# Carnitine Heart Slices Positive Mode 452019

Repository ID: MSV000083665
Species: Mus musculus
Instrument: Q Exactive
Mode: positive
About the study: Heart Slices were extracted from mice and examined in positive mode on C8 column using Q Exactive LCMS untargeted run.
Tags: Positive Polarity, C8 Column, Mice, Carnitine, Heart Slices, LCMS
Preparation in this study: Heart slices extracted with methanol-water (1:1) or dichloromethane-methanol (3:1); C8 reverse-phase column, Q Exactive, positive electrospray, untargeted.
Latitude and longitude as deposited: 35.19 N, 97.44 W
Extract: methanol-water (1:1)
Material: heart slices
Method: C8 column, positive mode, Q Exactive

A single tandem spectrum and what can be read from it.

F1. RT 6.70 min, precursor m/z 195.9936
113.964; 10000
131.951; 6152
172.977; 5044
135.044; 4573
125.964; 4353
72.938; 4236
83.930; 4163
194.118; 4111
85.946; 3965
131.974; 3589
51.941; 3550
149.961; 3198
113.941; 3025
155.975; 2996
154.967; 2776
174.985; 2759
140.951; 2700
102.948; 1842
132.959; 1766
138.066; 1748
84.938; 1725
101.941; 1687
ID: Reads as inorganic or metal-containing ion. Estimated probability 0.80.
